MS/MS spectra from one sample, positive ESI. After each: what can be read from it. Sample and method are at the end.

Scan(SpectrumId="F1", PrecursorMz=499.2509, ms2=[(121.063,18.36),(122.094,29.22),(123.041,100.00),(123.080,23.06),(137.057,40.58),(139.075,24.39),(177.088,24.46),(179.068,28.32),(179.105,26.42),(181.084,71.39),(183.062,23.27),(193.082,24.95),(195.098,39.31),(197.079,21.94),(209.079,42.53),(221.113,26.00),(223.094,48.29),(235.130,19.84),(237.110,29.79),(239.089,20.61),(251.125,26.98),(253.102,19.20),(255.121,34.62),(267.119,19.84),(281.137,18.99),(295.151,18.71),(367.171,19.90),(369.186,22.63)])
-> No formula scored well. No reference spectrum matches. Retention time: 426 s.

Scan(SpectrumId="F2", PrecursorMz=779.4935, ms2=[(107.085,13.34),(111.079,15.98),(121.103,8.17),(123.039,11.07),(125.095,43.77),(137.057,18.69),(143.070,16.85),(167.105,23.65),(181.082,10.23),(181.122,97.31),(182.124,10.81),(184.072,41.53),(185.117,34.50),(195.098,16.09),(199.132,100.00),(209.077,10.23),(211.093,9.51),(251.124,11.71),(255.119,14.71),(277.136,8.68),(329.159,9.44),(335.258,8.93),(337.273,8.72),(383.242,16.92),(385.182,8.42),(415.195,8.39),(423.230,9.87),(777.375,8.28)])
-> Fragments with one fitting formula: 143.070 C7H11O3+, 107.085 C8H11+. No formula scored well. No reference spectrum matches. Retention time: 414 s.

Scan(SpectrumId="F3", PrecursorMz=441.2095, ms2=[(109.101,16.59,"C8H13+"),(121.063,21.98),(122.095,19.10),(123.043,100.00),(123.080,28.22),(137.058,38.28,"C6H10NaO2+"),(137.095,18.40),(163.075,21.12,"C10H11O2+"),(177.090,24.71,"C11H13O2+"),(179.103,18.46,"C9H16NaO2+"),(181.083,54.98,"C8H14NaO3+"),(183.063,22.63),(193.082,41.67,"C9H14NaO3+"),(195.099,32.76,"C9H16NaO3+"),(197.079,20.04),(207.103,17.38),(209.079,28.74,"C9H14NaO4+"),(223.093,25.07,"C10H16NaO4+"),(235.130,17.18,"C12H20NaO3+"),(237.110,44.97),(237.145,34.06,"C12H22NaO3+"),(251.126,22.99),(255.119,33.54,"C11H20NaO5+"),(267.119,37.79,"C12H20NaO5+"),(295.149,19.75,"C14H24NaO5+"),(309.171,17.03),(311.145,23.13,"C14H24NaO6+"),(439.232,16.09)])
-> Ion C20H34NaO9+, likely [M+Na]+ of C20H34O9; structure open. This scan alone may not settle the call. Estimated probability 0.81. Retention time: 412 s.

Scan(SpectrumId="F4", PrecursorMz=441.2090, ms2=[(109.100,21.62,"C8H13+"),(121.062,66.55,"C6H10NaO+"),(121.100,27.32,"C9H13+"),(122.095,45.53),(123.040,100.00),(123.080,34.30),(137.059,36.94,"C8H9O2+"),(163.076,21.19,"C10H11O2+"),(164.080,21.70),(179.067,27.15,"C8H12NaO3+"),(179.104,22.80,"C9H16NaO2+"),(181.084,37.28,"C8H14NaO3+"),(183.060,27.83),(193.084,37.79,"C9H14NaO3+"),(195.099,35.06,"C9H16NaO3+"),(197.079,41.28),(209.077,20.25,"C9H14NaO4+"),(211.097,18.55),(223.093,29.10,"C10H16NaO4+"),(237.110,56.15),(237.146,26.46,"C12H22NaO3+"),(253.106,24.08,"C13H17O5+"),(255.122,34.99,"C13H19O5+"),(267.122,22.47,"C14H19O5+"),(309.164,18.13),(438.406,19.32),(439.222,25.27),(441.208,20.59,"C20H34NaO9+ precursor")])
-> Ion C20H34NaO9+, likely [M+Na]+ of C20H34O9; structure open. This scan alone may not settle the call. Estimated probability 0.81. Retention time: 416 s.

Scan(SpectrumId="F5", PrecursorMz=791.4922, ms2=[(123.042,0.74),(137.060,0.51,"C8H9O2+"),(197.079,0.76,"C8H14NaO4+"),(209.078,0.52,"C9H14NaO4+"),(255.119,0.89,"C11H20NaO5+"),(283.114,0.54,"C12H20NaO6+"),(329.157,0.66,"C14H26NaO7+"),(661.355,0.92,"C34H54NaO11+"),(735.430,3.92),(736.434,2.05,"C38H65NaO12+•"),(737.440,0.52,"C38H66NaO12+"),(788.547,0.80),(791.492,100.00,"C42H72NaO12+ precursor")])
-> Tentative composition C42H72NaO12+. This scan alone may not settle the call. Estimated probability 0.72. Retention time: 428 s.

Scan(SpectrumId="F6", PrecursorMz=400.3785, ms2=[(81.070,27.54,"C6H9+"),(83.085,25.83,"C6H11+"),(85.101,18.54,"C6H13+"),(93.069,12.36,"C7H9+"),(95.085,100.00,"C7H11+"),(97.064,15.39,"C6H9O+"),(97.100,30.86),(105.070,16.94,"C8H9+"),(107.085,14.29,"C8H11+"),(109.064,21.80,"C7H9O+"),(109.100,52.44,"C8H13+"),(111.118,21.19),(119.085,12.63,"C9H11+"),(123.041,20.14),(123.081,22.90),(123.116,34.45,"C9H15+"),(133.102,18.10,"C10H13+"),(137.056,12.85),(137.131,22.24),(181.084,20.42),(183.062,12.81),(197.079,25.39),(209.077,21.47),(255.120,14.73),(268.124,12.85),(347.331,18.54),(364.356,57.32,"C24H46NO+"),(365.345,41.16)])
-> Tentative composition C24H50NO3+. Likely class: Fatty Acyls. Estimated probability 0.87. Retention time: 412 s.

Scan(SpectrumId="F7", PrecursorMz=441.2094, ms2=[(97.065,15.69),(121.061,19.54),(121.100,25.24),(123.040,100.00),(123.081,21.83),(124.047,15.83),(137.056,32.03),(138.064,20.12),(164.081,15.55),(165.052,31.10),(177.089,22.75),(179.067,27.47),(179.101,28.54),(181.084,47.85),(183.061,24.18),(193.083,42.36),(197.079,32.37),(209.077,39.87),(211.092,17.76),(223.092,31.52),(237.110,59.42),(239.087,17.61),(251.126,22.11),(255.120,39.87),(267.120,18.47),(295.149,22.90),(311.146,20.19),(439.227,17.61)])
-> The ion is C20H34NaO9+. This scan alone may not settle the call. Retention time: 418 s.

Scan(SpectrumId="F8", PrecursorMz=122.0958, ms2=[(77.039,2.83,"C6H5+"),(79.054,16.22,"C6H7+"),(80.052,2.48),(81.071,1.49),(92.047,2.14),(95.048,3.13),(105.044,8.83),(106.064,20.18,"C7H8N+"),(107.073,33.47,"C7H9N+•"),(108.076,2.74),(120.081,7.86),(122.096,100.00,"C8H12N+ precursor")])
-> Ion C8H12N+, likely [M+H]+ of C8H11N; structure open. Estimated probability 0.89. Retention time: 429 s.
Structure candidates for C8H11N [M+H]+, most likely first: 21% 2,4,6-Trimethylpyridine, Cc1cc(C)nc(C)c1; 4% 3,5-Xylidine, Cc1cc(C)cc(N)c1; 3% 2,3-Xylidine, Cc1cccc(N)c1C; 3% 2,4-Dimethylaniline, Cc1ccc(N)c(C)c1; 69% not listed

Scan(SpectrumId="F9", PrecursorMz=122.0958, ms2=[(65.039,2.02,"C5H5+"),(77.038,6.82,"C6H5+"),(79.054,14.72,"C6H7+"),(80.056,1.46),(81.070,2.96,"C6H9+"),(82.061,1.65),(92.051,2.38),(94.065,2.98,"C6H8N+"),(95.047,2.25),(105.044,5.55),(106.066,23.32,"C7H8N+"),(107.072,20.53,"C7H9N+•"),(108.075,2.08),(120.080,11.83),(122.096,100.00,"C8H12N+ precursor")])
-> Ion C8H12N+, likely [M+H]+ of C8H11N; structure open. Estimated probability 0.89. Retention time: 427 s.
Structure candidates for C8H11N [M+H]+, most likely first: 21% 2,4,6-Trimethylpyridine, Cc1cc(C)nc(C)c1; 4% 3,5-Xylidine, Cc1cc(C)cc(N)c1; 3% 2,3-Xylidine, Cc1cccc(N)c1C; 3% 2,4-Dimethylaniline, Cc1ccc(N)c(C)c1; 69% not listed

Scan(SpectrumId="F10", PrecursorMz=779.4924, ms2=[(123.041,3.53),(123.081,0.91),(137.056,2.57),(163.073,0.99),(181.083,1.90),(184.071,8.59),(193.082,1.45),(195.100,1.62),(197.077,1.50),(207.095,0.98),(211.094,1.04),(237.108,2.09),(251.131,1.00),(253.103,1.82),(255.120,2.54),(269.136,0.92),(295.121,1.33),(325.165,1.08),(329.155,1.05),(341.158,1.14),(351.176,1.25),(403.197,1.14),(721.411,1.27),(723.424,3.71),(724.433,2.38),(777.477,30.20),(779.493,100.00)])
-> The ion is C43H71O12+. This scan alone may not settle the call. Retention time: 419 s.

Scan(SpectrumId="F11", PrecursorMz=441.2092, ms2=[(107.085,16.19,"C8H11+"),(121.061,33.40,"C6H10NaO+"),(122.095,27.44),(123.042,100.00),(123.080,32.89),(123.117,16.53,"C9H15+"),(137.057,49.83,"C6H10NaO2+"),(165.053,17.44,"C7H10NaO3+"),(177.087,29.96,"C9H14NaO2+"),(179.068,20.89,"C8H12NaO3+"),(179.104,23.24,"C9H16NaO2+"),(183.062,29.03,"C7H12NaO4+"),(193.084,39.09),(195.098,26.00,"C9H16NaO3+"),(197.080,37.50,"C10H13O4+"),(209.079,52.25,"C9H14NaO4+"),(221.115,16.86,"C11H18NaO3+"),(237.111,28.69,"C13H17O4+"),(237.146,35.06,"C12H22NaO3+"),(251.088,19.21,"C11H16NaO5+"),(251.127,31.37,"C14H19O4+"),(255.119,26.00,"C11H20NaO5+"),(267.122,34.30,"C14H19O5+"),(295.152,16.61,"C14H24NaO5+"),(309.167,18.12,"C15H26NaO5+"),(313.161,17.29,"C14H26NaO6+"),(381.188,16.53,"C18H30NaO7+"),(439.223,21.39)])
-> Ion C20H34NaO9+, likely [M+Na]+ of C20H34O9; structure open. This scan alone may not settle the call. Estimated probability 0.81. Retention time: 411 s.

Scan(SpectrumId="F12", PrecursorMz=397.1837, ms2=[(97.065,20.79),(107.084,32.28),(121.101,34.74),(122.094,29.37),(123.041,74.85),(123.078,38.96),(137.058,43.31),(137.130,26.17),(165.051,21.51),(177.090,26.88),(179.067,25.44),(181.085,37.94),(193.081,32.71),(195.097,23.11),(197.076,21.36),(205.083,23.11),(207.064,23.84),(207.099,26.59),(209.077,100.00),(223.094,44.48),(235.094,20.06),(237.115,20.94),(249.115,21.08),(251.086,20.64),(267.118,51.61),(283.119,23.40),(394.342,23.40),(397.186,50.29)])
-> Fragments with one fitting formula: 121.101 C9H13+, 97.065 C6H9O+. No formula scored well. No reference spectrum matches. Retention time: 430 s.

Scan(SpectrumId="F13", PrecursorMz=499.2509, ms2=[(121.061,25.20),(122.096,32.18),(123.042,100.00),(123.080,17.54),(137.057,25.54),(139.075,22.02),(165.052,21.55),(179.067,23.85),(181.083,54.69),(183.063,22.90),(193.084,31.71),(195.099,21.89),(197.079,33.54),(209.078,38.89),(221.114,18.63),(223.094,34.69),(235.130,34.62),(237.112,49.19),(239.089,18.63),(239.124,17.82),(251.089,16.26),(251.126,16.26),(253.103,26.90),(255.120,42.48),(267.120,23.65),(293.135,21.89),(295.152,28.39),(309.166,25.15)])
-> Fragments with one fitting formula: 122.096 C8H12N+. No formula scored well. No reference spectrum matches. Retention time: 422 s.

Scan(SpectrumId="F14", PrecursorMz=122.0958, ms2=[(77.039,7.09,"C6H5+"),(79.054,13.54,"C6H7+"),(80.048,2.11),(81.070,2.96,"C6H9+"),(91.052,1.59),(94.065,3.63,"C6H8N+"),(95.054,2.11),(105.044,6.90),(106.065,28.27,"C7H8N+"),(107.072,19.90,"C7H9N+•"),(108.075,2.00),(120.081,13.05),(122.096,100.00,"C8H12N+ precursor")])
-> Ion C8H12N+, likely [M+H]+ of C8H11N; structure open. Estimated probability 0.89. Retention time: 423 s.
Structure candidates for C8H11N [M+H]+, most likely first: 21% 2,4,6-Trimethylpyridine, Cc1cc(C)nc(C)c1; 4% 3,5-Xylidine, Cc1cc(C)cc(N)c1; 3% 2,3-Xylidine, Cc1cccc(N)c1C; 3% 2,4-Dimethylaniline, Cc1ccc(N)c(C)c1; 69% not listed

Scan(SpectrumId="F15", PrecursorMz=338.3419, ms2=[(69.069,32.42,"C5H9+"),(81.070,33.47,"C6H9+"),(83.085,75.98,"C6H11+"),(93.070,24.15,"C7H9+"),(95.085,52.59,"C7H11+"),(97.064,70.12,"C6H9O+"),(97.101,81.74,"C7H13+"),(100.075,60.16,"C5H10NO+"),(107.086,44.56,"C8H11+"),(109.101,58.54,"C8H13+"),(111.080,52.78,"C7H11O+"),(111.116,27.78,"C8H15+"),(114.091,49.44,"C6H12NO+"),(121.101,81.54,"C9H13+"),(123.116,20.98,"C9H15+"),(125.097,42.16),(128.106,37.11),(135.117,100.00,"C10H15+"),(142.122,35.52,"C8H16NO+"),(149.131,58.35),(153.127,24.51,"C10H17O+"),(163.148,36.21,"C12H19+"),(177.165,21.46),(209.077,32.47),(256.264,55.42,"C16H34NO+"),(303.305,29.83),(321.313,27.88,"C22H41O+"),(338.342,77.39,"C22H44NO+ precursor")])
-> Ion C22H44NO+, likely [M+H]+ of C22H43NO; structure open. Likely class: Fatty Acyls. Estimated probability 0.95. Retention time: 415 s.

Scan(SpectrumId="F16", PrecursorMz=397.1833, ms2=[(95.085,24.51,"C7H11+"),(109.064,20.85,"C7H9O+"),(109.102,23.29,"C8H13+"),(121.063,19.51,"C6H10NaO+"),(123.042,44.75),(123.080,22.80),(137.058,25.98,"C8H9O2+"),(149.133,18.05,"C11H17+"),(179.104,29.52,"C9H16NaO2+"),(181.082,30.86),(183.062,19.26,"C7H12NaO4+"),(191.064,22.44),(193.083,32.08,"C9H14NaO3+"),(207.095,20.00),(209.080,100.00,"C11H13O4+"),(210.087,17.69,"C11H14O4+•"),(211.098,17.81),(219.099,18.77,"C11H16NaO3+"),(221.117,28.17,"C13H17O3+"),(223.097,33.67,"C12H15O4+"),(237.112,24.51,"C13H17O4+"),(238.115,18.05),(251.121,17.57),(255.121,20.61,"C13H19O5+"),(265.104,23.29,"C12H18NaO5+"),(267.120,51.46,"C12H20NaO5+"),(395.179,20.36),(395.201,22.31)])
-> Ion C18H30NaO8+, likely [M+Na]+ of C18H30O8; structure open. This scan alone may not settle the call. Estimated probability 0.84. Retention time: 427 s.

Scan(SpectrumId="F17", PrecursorMz=366.3733, ms2=[(284.295,100.00,"C18H38NO+"),(285.299,19.68),(366.375,24.19,"C24H48NO+ precursor")])
-> [M+H]+ of C24H47NO; a weak lead is N-cyclohexyloctadecanamide, CCCCCCCCCCCCCCCCCC(=O)NC1CCCCC1 or something close to it. Estimated probability 0.66. Retention time: 429 s.
Structure candidates for C24H47NO [M+H]+, most likely first: 66% N-cyclohexyloctadecanamide, CCCCCCCCCCCCCCCCCC(=O)NC1CCCCC1; 34% not listed

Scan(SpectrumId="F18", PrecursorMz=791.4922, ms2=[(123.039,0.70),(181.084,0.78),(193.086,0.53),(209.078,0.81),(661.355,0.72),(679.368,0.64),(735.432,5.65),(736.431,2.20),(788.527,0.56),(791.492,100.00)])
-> Tentative composition C42H72NaO12+. This scan alone may not settle the call. Retention time: 426 s.

Scan(SpectrumId="F19", PrecursorMz=791.4927, ms2=[(122.095,2.27),(123.041,7.36),(123.079,2.97),(137.056,5.30,"C6H10NaO2+"),(181.084,3.74,"C8H14NaO3+"),(195.100,2.68),(197.078,2.93,"C8H14NaO4+"),(235.131,2.62),(251.127,2.97,"C14H19O4+"),(255.118,4.04,"C11H20NaO5+"),(279.152,2.31),(281.132,2.54,"C22H17+"),(327.142,2.92,"C16H23O7+"),(329.158,13.94,"C16H25O7+"),(351.176,2.27,"C17H28NaO6+"),(365.197,2.45),(369.189,2.27),(387.201,2.95,"C19H31O8+"),(399.201,2.24,"C20H31O8+"),(403.193,2.74),(415.195,4.52,"C20H31O9+"),(423.205,2.20),(483.379,4.18,"C30H52NaO3+"),(519.368,2.26,"C31H51O6+"),(735.425,5.32,"C38H64NaO12+"),(788.534,2.32),(789.586,2.51),(791.493,100.00,"C42H72NaO12+ precursor")])
-> Tentative composition C42H72NaO12+. This scan alone may not settle the call. Estimated probability 0.74. Retention time: 431 s.

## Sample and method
Species: Curreya grandicipis
Mass spectrometer: impact HD
Preparation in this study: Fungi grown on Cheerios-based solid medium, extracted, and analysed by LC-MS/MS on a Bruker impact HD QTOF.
Medium: Cheerios-based medium
Material: fungal culture extract
Dataset: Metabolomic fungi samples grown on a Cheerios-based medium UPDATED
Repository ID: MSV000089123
